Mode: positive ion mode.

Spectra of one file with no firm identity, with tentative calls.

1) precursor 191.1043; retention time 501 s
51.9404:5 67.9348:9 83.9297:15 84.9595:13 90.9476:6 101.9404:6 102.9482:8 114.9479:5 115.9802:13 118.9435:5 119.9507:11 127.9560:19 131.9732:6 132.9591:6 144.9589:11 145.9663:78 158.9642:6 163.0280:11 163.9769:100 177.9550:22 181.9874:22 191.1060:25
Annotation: Likely inorganic or metal-containing ion. Confidence 0.80.

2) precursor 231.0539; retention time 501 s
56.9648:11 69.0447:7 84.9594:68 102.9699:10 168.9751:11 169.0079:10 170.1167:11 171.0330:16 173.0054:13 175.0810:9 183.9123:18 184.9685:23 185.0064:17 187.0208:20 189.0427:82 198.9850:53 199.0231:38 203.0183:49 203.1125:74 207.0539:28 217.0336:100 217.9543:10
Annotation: Losses from the precursor: C2H2O to 189.0427, C2H4O2 to 171.0330. Low-mass fragments fit 69.0447 C3H5N2+. No confident formula. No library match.

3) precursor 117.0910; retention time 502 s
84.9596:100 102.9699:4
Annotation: Ion formula probably C6H13O2+. May be an in-source fragment. Some main peaks are unassigned, so the spectrum may be mixed.

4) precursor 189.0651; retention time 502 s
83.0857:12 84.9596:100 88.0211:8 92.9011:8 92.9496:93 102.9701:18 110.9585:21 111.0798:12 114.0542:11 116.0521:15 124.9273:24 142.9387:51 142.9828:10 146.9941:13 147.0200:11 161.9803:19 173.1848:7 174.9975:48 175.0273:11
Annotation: Low-mass fragments fit 111.0798 C7H11O+. No confident formula. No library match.

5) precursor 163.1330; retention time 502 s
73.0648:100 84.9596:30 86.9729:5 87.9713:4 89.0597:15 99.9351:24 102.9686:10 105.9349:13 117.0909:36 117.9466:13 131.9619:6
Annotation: Tentatively Diethylene glycol diethyl ether, CCOCCOCCOCC (C8H18O3, [M+H]+). Likely class: Organooxygen compounds. Confidence 0.52.
Chance of each structure for C8H18O3 [M+H]+: Diethylene glycol diethyl ether, CCOCCOCCOCC: 0.52 | none of these: 0.48
Peak assignments: 117.0909 = C6H13O2+ loss of C2H6O | 89.0597 = C4H9O2+ loss of C4H10O | 73.0648 = C4H9O+ loss of C4H10O2

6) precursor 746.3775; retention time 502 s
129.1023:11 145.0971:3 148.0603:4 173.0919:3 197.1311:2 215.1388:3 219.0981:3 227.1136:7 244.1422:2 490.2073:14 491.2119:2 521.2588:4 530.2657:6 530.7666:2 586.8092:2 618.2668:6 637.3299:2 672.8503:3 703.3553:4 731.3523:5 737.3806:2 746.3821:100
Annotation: Low-mass fragments fit 173.0919 C7H13N2O3+, 148.0603 C5H10NO4+, 145.0971 C6H13N2O2+, 129.1023 C6H13N2O+. No confident formula. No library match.

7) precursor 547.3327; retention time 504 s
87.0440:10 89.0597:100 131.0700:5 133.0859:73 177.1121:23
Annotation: Likely dodecaethylene glycol, OCCOCCOCCOCCOCCOCCOCCOCCOCCOCCOCCOCCO (C24H50O13, [M+H]+). Likely class: Organooxygen compounds. Confidence 0.84.
Chance of each structure for C24H50O13 [M+H]+: dodecaethylene glycol, OCCOCCOCCOCCOCCOCCOCCOCCOCCOCCOCCOCCO: 0.84 | none of these: 0.16
Peak assignments: 177.1121 = C8H17O4+ | 133.0859 = C6H13O3+ | 131.0700 = C6H11O3+ | 89.0597 = C4H9O2+ | 87.0440 = C4H7O2+

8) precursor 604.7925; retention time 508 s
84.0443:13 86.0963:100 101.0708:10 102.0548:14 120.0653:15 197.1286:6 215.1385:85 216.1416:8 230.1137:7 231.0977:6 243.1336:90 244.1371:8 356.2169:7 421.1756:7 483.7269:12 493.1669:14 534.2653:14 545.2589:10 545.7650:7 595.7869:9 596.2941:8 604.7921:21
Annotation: Low-mass fragments fit 120.0653 C4H10NO3+, 102.0548 C4H8NO2+, 101.0708 C4H9N2O+, 86.0963 C5H12N+, 84.0443 C4H6NO+. No confident formula. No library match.
